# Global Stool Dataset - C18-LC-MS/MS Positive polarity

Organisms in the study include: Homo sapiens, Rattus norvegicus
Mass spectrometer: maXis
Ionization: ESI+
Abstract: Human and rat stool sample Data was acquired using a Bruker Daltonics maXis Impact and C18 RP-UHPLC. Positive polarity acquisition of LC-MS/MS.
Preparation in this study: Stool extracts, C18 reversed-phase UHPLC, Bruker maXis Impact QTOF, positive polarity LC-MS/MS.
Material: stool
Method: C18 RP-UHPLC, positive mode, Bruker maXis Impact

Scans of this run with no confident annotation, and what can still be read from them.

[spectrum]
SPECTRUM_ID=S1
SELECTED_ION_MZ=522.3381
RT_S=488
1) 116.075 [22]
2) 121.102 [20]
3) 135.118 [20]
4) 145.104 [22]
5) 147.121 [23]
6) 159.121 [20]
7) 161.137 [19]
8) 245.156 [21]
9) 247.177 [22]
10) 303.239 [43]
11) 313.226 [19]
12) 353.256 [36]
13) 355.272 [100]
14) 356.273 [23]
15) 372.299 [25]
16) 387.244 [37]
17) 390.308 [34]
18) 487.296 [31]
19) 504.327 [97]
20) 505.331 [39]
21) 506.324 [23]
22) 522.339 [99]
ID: Losses from the precursor: H2O to 504.327. By mass alone: 121.102 C9H13+. Formula: undetermined. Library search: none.

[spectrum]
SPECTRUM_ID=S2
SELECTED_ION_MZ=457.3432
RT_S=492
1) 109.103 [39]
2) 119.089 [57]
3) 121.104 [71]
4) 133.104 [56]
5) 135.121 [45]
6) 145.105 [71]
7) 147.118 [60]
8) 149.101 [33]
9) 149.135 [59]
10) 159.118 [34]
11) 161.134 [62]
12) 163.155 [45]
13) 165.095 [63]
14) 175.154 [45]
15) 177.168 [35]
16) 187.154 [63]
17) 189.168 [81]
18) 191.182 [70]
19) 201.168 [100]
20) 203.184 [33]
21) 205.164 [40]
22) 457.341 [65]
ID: By mass alone: 163.155 C6H19N4O+. Formula: undetermined. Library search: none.

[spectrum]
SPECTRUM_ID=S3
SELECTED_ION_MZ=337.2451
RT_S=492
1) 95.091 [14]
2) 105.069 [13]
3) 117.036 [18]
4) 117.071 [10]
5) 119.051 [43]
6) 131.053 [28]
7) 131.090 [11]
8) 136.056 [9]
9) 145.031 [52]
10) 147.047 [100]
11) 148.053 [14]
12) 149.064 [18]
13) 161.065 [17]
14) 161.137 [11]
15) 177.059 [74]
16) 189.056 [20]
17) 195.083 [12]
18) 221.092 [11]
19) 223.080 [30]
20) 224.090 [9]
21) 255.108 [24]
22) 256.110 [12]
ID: Formula: undetermined. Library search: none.

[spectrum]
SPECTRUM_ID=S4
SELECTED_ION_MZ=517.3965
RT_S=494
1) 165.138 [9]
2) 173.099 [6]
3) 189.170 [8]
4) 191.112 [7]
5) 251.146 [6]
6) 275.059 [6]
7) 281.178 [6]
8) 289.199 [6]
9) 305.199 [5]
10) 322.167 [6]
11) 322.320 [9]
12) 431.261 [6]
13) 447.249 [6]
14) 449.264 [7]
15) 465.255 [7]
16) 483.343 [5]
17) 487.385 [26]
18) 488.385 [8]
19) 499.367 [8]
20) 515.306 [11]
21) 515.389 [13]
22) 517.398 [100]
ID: Losses from the precursor: CH2O to 487.385. Formula: undetermined. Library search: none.

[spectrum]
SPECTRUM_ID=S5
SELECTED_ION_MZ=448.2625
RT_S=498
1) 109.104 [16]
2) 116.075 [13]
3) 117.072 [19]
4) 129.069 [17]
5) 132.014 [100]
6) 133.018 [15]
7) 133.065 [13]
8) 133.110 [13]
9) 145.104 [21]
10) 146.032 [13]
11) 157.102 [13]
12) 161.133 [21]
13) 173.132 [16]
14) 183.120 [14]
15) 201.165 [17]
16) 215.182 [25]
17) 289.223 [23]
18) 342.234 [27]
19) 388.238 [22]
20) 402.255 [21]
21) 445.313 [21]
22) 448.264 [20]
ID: Losses from the precursor: CH2O2 to 402.255. By mass alone: 173.132 C13H17+, 161.133 C12H17+, 157.102 C12H13+, 129.069 C10H9+. Formula: undetermined. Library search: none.

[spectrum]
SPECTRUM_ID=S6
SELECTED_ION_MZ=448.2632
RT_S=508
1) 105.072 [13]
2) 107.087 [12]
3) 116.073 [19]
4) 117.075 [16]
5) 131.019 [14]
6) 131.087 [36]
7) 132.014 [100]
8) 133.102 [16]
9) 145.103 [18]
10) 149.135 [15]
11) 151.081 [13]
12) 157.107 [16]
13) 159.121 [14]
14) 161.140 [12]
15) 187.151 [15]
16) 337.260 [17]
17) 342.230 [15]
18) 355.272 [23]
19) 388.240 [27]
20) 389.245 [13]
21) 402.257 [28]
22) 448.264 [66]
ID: Losses from the precursor: CH2O2 to 402.257, C2H4O2 to 388.240. By mass alone: 161.140 C6H17N4O+. Formula: undetermined. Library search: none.

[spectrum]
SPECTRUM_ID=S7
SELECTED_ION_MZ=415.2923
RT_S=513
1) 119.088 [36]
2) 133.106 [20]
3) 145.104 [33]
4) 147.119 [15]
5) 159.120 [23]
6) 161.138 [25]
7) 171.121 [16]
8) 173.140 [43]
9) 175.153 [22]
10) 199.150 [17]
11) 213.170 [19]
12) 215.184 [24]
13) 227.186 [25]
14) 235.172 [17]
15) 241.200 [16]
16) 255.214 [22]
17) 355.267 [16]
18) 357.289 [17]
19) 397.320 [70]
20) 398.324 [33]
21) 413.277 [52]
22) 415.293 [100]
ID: Formula: undetermined. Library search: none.

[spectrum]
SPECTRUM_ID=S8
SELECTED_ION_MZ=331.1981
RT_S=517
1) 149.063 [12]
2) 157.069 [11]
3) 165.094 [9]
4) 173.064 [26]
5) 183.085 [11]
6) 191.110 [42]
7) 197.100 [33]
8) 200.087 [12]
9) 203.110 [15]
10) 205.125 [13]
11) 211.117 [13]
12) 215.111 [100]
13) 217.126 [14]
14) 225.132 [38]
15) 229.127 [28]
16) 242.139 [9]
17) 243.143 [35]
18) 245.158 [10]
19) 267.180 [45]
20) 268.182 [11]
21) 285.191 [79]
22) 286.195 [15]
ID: Losses from the precursor: CH2O2 to 285.191, CH2O2 + H2O to 267.180. Formula: undetermined. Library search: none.

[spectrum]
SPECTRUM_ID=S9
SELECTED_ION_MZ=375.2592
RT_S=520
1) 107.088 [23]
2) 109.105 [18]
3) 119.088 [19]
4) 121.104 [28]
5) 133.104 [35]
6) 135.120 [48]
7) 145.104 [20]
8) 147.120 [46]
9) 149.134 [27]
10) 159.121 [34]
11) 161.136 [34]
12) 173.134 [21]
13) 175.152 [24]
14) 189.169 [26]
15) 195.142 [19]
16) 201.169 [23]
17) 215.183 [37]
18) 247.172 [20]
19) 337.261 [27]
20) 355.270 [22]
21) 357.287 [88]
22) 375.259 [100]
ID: Formula: undetermined. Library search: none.

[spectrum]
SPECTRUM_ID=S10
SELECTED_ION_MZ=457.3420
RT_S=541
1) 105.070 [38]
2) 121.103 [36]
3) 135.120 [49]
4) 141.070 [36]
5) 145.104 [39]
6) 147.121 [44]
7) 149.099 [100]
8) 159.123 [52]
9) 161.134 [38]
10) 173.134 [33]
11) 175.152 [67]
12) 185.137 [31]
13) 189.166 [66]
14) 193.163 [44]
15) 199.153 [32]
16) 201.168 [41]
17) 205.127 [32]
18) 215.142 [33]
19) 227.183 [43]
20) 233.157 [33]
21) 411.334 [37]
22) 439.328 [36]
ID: Best ion formula, uncertain: C28H45N2O3+. Much of the strong signal is not assigned to this ion.

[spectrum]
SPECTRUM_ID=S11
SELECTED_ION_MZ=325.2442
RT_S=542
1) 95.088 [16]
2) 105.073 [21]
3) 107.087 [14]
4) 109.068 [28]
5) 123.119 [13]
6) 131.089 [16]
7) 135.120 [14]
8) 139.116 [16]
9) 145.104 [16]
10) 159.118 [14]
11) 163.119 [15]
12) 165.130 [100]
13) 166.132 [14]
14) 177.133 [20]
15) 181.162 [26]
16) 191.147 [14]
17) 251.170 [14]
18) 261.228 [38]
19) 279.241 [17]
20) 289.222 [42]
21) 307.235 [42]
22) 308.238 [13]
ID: Losses from the precursor: H2O to 307.235, 2 H2O to 289.222, CH2O2 + H2O to 261.228. By mass alone: 107.087 C8H11+. Formula: undetermined. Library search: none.

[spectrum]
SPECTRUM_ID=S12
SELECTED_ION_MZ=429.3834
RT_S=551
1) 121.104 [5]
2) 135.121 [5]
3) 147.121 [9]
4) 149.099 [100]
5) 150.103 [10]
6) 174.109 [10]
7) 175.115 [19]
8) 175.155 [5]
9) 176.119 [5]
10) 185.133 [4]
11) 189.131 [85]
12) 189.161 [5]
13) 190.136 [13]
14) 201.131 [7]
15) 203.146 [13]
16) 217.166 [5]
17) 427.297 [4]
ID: Tentative formulas, best first: C25H53N2OS+, score 0.13. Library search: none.

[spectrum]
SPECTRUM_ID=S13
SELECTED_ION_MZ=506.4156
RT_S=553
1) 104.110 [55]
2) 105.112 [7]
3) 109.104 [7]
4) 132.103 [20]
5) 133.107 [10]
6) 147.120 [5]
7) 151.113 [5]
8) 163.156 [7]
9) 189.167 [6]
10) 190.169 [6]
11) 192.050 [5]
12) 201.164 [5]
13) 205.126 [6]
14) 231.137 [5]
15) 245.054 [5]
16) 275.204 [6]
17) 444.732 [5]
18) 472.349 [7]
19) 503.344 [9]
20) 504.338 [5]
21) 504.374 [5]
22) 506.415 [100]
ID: By mass alone: 163.156 C6H19N4O+, 151.113 C10H15O+. Formula: undetermined. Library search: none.

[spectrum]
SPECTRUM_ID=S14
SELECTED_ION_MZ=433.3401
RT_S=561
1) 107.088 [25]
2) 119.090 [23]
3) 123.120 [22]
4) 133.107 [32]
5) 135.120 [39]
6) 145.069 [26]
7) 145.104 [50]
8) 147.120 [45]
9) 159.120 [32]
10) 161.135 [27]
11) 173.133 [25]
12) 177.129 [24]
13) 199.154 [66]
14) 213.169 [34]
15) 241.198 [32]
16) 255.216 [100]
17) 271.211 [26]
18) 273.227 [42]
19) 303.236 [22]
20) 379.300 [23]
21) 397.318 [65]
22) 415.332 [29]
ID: Losses from the precursor: 2 H2O to 397.318. By mass alone: 173.133 C13H17+. Formula: undetermined. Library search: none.

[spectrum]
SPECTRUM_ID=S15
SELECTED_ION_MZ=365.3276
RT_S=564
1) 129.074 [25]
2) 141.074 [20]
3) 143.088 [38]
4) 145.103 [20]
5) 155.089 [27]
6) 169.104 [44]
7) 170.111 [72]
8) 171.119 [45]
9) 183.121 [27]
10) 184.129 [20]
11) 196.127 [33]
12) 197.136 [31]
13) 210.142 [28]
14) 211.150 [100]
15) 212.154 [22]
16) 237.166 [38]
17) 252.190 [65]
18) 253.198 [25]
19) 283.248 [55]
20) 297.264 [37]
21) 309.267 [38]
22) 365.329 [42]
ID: Losses from the precursor: C4H8 to 309.267, C5H8 to 297.264. Formula: undetermined. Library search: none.

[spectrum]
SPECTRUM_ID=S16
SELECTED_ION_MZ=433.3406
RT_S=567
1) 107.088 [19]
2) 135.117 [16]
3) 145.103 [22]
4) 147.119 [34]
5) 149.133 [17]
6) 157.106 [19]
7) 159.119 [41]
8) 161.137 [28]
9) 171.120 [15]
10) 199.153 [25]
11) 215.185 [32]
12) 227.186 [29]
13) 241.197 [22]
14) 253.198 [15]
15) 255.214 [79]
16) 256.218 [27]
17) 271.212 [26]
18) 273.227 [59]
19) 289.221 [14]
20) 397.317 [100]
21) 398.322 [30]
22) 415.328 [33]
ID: Losses from the precursor: H2O to 415.328, 2 H2O to 397.317. By mass alone: 149.133 C11H17+, 135.117 C10H15+. Formula: undetermined. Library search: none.

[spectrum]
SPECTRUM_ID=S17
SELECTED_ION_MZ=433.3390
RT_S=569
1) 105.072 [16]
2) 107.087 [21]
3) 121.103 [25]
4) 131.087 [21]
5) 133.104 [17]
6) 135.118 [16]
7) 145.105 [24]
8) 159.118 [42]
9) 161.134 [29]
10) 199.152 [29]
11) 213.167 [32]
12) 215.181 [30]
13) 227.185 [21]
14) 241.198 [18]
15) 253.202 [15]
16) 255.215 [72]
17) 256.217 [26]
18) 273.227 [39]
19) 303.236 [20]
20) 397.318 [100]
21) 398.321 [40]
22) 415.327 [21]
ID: Losses from the precursor: H2O to 415.327, 2 H2O to 397.318. Formula: undetermined. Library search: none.

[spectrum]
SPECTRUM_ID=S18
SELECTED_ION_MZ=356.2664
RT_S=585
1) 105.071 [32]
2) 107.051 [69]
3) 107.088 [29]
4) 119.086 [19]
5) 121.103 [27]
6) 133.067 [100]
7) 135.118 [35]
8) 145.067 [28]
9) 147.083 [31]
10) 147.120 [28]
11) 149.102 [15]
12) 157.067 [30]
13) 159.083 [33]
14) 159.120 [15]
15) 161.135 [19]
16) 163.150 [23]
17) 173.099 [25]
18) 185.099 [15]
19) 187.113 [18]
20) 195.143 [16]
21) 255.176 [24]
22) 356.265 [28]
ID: By mass alone: 135.118 C10H15+, 119.086 C9H11+. Formula: undetermined. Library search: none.

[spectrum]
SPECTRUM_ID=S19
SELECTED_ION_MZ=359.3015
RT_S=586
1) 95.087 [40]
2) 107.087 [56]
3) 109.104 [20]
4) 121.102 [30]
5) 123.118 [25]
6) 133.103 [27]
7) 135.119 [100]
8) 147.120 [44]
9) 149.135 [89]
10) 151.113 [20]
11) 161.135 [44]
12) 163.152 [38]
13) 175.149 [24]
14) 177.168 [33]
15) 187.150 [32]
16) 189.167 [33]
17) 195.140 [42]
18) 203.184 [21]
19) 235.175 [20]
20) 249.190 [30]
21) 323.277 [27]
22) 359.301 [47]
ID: By mass alone: 151.113 C10H15O+, 121.102 C9H13+. Formula: undetermined. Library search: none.

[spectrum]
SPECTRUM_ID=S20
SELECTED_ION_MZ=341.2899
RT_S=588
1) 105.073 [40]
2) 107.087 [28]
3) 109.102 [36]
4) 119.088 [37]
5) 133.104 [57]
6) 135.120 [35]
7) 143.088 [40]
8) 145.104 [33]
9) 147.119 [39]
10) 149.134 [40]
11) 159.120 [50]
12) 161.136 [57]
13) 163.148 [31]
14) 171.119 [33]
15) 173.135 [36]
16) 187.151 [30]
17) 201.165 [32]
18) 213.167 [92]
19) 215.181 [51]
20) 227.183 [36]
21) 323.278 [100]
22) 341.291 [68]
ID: Losses from the precursor: H2O to 323.278. By mass alone: 109.102 C8H13+. Formula: undetermined. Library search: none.

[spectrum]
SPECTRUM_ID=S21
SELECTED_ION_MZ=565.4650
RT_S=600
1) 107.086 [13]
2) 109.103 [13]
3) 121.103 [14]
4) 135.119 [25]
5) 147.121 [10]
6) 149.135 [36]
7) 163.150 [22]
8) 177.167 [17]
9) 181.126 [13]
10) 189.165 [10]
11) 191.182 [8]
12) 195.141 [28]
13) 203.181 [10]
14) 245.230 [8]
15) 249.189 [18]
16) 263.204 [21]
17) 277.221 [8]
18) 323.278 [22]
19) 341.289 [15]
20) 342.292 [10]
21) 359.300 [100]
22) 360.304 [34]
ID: By mass alone: 107.086 C8H11+. Formula: undetermined. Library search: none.

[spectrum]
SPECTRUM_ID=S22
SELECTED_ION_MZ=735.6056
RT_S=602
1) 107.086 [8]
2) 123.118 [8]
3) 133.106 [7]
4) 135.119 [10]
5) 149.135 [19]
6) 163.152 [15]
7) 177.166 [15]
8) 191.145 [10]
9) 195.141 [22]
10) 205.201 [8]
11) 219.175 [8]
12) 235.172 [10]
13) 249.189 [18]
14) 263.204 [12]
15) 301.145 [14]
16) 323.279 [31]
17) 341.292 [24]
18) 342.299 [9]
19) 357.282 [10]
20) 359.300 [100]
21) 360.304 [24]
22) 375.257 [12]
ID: By mass alone: 107.086 C8H11+. Formula: undetermined. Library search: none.
